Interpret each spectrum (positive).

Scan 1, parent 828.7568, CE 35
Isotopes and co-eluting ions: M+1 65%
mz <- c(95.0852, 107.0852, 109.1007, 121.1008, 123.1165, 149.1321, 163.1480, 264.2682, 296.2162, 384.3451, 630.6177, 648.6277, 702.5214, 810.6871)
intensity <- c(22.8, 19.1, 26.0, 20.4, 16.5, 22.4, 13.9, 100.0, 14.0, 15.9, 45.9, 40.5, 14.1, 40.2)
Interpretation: Small ions: 163.1480 C12H19+, 149.1321 C11H17+, 123.1165 C9H15+, 121.1008 C9H13+, 109.1007 C8H13+, 107.0852 C8H11+, 95.0852 C7H11+. No formula scored well. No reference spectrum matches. Retention time: 9.8 min.

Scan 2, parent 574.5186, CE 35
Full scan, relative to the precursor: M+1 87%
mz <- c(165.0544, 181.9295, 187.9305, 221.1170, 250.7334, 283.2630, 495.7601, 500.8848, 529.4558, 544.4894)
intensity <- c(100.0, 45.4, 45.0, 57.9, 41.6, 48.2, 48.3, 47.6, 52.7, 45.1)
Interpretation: Composition C37H68NO3+; not identified further. This scan alone may not settle the call. Retention time: 9.5 min.

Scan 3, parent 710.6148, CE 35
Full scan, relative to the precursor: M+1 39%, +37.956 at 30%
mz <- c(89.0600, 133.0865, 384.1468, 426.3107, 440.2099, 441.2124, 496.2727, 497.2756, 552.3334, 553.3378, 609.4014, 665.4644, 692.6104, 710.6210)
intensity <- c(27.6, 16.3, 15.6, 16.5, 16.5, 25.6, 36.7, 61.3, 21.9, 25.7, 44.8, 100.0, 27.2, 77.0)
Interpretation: Small ions: 89.0600 C4H9O2+. No formula scored well. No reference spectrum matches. Retention time: 9.5 min.

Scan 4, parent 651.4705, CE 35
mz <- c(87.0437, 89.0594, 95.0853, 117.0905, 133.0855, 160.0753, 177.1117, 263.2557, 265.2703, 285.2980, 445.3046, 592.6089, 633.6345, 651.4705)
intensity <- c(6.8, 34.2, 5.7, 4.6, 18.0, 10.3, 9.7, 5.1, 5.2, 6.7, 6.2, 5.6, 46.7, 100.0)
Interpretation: Small ions: 117.0905 C6H13O2+, 95.0853 C7H11+, 89.0594 C4H9O2+, 87.0437 C4H7O2+. No formula scored well. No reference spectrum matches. Retention time: 10.0 min.

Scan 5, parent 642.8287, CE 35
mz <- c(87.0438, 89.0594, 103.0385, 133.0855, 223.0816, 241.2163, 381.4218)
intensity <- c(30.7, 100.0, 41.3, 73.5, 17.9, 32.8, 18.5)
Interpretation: Small ions: 103.0385 C4H7O3+, 89.0594 C4H9O2+, 87.0438 C4H7O2+. No formula scored well. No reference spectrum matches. The spectrum may be mixed. Retention time: 10.0 min.

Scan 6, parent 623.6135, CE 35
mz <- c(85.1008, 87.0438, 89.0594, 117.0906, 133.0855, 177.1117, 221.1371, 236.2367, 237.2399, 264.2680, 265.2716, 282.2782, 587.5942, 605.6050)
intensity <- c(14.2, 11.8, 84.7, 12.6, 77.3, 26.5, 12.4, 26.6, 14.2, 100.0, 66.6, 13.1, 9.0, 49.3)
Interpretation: Probably Cer 40:1;O2, C40H79NO3, as [M+H]+. What was isolated is the M+1 isotope of that ion. The spectrum may be mixed. Retention time: 10.0 min.

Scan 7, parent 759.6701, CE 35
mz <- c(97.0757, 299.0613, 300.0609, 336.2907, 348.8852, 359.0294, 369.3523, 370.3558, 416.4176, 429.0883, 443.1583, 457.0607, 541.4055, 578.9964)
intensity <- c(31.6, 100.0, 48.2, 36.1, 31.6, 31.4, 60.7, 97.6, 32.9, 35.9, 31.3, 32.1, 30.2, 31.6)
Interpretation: Small ions: 97.0757 C5H9N2+. No formula scored well. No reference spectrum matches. Retention time: 9.6 min.

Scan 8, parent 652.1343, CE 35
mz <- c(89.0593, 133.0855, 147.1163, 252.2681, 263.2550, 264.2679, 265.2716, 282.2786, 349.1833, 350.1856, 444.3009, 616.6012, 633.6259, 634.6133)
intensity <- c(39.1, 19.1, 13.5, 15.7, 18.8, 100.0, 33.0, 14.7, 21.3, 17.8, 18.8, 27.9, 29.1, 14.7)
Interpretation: Small ions: 147.1163 C11H15+, 89.0593 C4H9O2+. No formula scored well. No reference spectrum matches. Retention time: 10.0 min.

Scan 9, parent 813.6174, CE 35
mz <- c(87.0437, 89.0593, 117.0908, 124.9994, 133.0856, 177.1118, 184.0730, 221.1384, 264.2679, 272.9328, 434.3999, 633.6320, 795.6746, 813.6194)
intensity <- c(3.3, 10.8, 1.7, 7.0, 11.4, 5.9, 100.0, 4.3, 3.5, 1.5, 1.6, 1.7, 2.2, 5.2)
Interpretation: Small ions: 89.0593 C4H9O2+. No formula scored well. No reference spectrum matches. The spectrum may be mixed. Retention time: 9.2 min.

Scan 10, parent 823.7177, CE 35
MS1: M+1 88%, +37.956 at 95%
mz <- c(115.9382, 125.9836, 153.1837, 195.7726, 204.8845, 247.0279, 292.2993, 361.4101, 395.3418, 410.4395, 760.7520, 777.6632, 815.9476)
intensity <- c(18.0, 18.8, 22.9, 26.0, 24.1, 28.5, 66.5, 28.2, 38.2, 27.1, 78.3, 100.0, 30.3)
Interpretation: Best ion formula, uncertain: C50H96NO7+. What was isolated is the M+1 isotope of that ion. Retention time: 10.0 min.

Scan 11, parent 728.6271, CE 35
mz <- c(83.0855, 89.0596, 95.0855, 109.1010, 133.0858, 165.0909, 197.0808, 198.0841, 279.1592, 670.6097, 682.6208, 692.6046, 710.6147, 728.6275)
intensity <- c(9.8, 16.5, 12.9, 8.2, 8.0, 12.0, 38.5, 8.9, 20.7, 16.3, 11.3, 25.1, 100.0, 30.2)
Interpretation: Losses from the precursor: H2O to 710.6147. Small ions: 165.0909 C10H13O2+, 109.1010 C8H13+, 95.0855 C7H11+, 89.0596 C4H9O2+, 83.0855 C6H11+. Tentative formulas, best first: C45H82N3O4+, score 0.27. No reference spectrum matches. The spectrum may be mixed. Retention time: 9.9 min.

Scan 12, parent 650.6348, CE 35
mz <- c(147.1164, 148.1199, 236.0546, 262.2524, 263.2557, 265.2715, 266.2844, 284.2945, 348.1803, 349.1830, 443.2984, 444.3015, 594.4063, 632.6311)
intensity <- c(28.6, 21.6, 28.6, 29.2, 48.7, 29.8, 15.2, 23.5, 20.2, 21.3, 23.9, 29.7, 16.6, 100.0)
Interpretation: Composition C42H82NO3+; not identified further. What was isolated is the M+2 isotope of that ion. The spectrum may be mixed. Retention time: 10.0 min.

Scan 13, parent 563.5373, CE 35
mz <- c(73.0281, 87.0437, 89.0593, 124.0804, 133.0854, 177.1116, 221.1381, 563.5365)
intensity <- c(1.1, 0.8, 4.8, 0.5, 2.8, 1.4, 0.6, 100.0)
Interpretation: Small ions: 89.0593 C4H9O2+, 87.0437 C4H7O2+, 73.0281 C3H5O2+. No formula scored well. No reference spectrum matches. The spectrum may be mixed. Retention time: 10.2 min.

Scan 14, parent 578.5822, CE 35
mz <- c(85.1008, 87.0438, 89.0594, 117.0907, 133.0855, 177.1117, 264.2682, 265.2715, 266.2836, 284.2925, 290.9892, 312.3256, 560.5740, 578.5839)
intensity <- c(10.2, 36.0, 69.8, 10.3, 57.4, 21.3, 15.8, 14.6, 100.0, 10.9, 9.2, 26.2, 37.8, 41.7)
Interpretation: Small ions: 117.0907 C6H13O2+, 89.0594 C4H9O2+, 87.0438 C4H7O2+, 85.1008 C6H13+. No formula scored well. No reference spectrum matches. The spectrum may be mixed. Retention time: 9.3 min.

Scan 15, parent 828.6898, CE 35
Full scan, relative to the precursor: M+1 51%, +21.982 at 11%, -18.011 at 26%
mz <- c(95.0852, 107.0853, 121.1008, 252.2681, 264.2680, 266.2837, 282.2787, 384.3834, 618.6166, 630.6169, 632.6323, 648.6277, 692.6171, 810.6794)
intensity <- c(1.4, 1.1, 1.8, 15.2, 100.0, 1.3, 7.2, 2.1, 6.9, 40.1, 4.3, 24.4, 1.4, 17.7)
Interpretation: Ion C48H94NO9+, likely [M+H]+ of C48H93NO9; structure open. Likely class: Sphingolipids. Retention time: 9.6 min.
Peak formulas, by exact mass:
810.6794 C48H92NO8+ (loss of H2O)
648.6277 C42H82NO3+ (loss of C6H12O6)
632.6323 C42H82NO2+ (loss of C6H12O7)
630.6169 C42H80NO2+ (loss of C6H14O7)
618.6166 C41H80NO2+
282.2787 C18H36NO+
264.2680 C18H34N+
252.2681 C17H34N+

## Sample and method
Organism: Homo sapiens
Mass spectrometer: Obitrap ID-X Tribrid
Decomposition stage: Skeletonised
Material: tibial bone
Method: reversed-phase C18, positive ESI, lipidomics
Time: 219 days post-mortem
Clinical group: deceased body donor
Project: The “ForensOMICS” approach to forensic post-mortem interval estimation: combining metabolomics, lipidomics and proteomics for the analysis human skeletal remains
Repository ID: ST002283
